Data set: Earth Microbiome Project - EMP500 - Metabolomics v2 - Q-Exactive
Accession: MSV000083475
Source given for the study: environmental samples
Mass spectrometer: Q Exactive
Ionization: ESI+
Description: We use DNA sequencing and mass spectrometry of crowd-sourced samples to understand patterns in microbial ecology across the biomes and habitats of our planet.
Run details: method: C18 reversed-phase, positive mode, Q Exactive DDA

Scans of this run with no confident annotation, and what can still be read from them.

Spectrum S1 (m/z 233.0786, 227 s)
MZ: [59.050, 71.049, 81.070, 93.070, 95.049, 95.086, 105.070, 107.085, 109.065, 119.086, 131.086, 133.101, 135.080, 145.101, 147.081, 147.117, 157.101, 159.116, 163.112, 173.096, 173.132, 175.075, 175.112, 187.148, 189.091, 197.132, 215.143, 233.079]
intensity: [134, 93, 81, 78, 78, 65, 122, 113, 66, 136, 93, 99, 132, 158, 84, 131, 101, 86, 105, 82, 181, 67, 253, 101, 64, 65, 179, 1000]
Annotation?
Best ion formula, uncertain: C11H14NaO4+. Confidence 0.59.
Peak assignments: m/z 59.050 C3H7O+; m/z 71.049 C4H7O+; m/z 81.070 C6H9+; m/z 93.070 C7H9+; m/z 95.049 C6H7O+; m/z 95.086 C7H11+; m/z 105.070 C8H9+; m/z 107.085 C8H11+; m/z 109.065 C7H9O+; m/z 119.086 C9H11+; m/z 131.086 C10H11+; m/z 135.080 C9H11O+ loss of C2H3NaO3; m/z 147.081 C10H11O+ loss of CH3NaO3; m/z 175.075 C11H11O2+ loss of H3NaO2; m/z 233.079 C11H14NaO4+ (precursor)

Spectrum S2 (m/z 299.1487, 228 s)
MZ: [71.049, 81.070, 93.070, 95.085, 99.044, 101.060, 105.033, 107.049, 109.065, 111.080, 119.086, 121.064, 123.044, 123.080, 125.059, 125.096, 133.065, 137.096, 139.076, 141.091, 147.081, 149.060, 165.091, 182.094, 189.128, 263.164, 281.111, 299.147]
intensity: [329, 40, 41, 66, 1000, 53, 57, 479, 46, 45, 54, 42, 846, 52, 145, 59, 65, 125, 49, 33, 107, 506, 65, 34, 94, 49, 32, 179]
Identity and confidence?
Likely formula C15H22O6 ([M+H]+, ion C15H23O6+). Confidence 0.88.
Peak assignments: m/z 71.049 C4H7O+; m/z 93.070 C7H9+; m/z 95.085 C7H11+; m/z 99.044 C5H7O2+; m/z 101.060 C5H9O2+; m/z 105.033 C7H5O+; m/z 107.049 C7H7O+; m/z 109.065 C7H9O+; m/z 111.080 C7H11O+; m/z 119.086 C9H11+; m/z 121.064 C8H9O+; m/z 123.044 C7H7O2+; m/z 123.080 C8H11O+; m/z 125.059 C7H9O2+; m/z 125.096 C8H13O+; m/z 133.065 C9H9O+; m/z 137.096 C9H13O+; m/z 139.076 C8H11O2+; m/z 147.081 C10H11O+; m/z 149.060 C9H9O2+; m/z 165.091 C10H13O2+; m/z 189.128 C13H17O+; m/z 299.147 C15H23O6+ (precursor)
Possible structures for C15H22O6 [M+H]+ (probability): CC(=CCO)C(=O)OC1C(=O)C(CO)=CC(O)C1C(C)C (14%); none of these (86%)

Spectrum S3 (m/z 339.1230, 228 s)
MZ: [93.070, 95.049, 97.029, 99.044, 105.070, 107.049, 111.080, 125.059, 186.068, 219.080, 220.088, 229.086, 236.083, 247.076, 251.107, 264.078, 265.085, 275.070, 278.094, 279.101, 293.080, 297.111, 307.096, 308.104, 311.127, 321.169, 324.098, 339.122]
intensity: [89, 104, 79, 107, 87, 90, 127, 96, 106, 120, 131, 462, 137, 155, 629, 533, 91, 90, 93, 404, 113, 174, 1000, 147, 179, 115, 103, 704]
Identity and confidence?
Best ion formula, uncertain: C20H19O5+. Confidence 0.78.
Peak assignments: m/z 93.070 C7H9+; m/z 95.049 C6H7O+; m/z 97.029 C5H5O2+; m/z 99.044 C5H7O2+; m/z 105.070 C8H9+; m/z 107.049 C7H7O+; m/z 111.080 C7H11O+; m/z 125.059 C7H9O2+; m/z 186.068 C12H10O2+•; m/z 219.080 C16H11O+; m/z 220.088 C16H12O+•; m/z 229.086 C14H13O3+; m/z 236.083 C16H12O2+•; m/z 247.076 C17H11O2+ loss of C3H8O3; m/z 251.107 C17H15O2+ loss of C3H4O3; m/z 264.078 C17H12O3+•; m/z 265.085 C17H13O3+ loss of C3H6O2; m/z 275.070 C18H11O3+ loss of C2H8O2; m/z 279.101 C18H15O3+ loss of C2H4O2; m/z 293.080 C18H13O4+ loss of C2H6O; m/z 307.096 C19H15O4+ loss of CH4O; m/z 308.104 C19H16O4+•; m/z 311.127 C19H19O4+ loss of CO; m/z 339.122 C20H19O5+ (precursor)
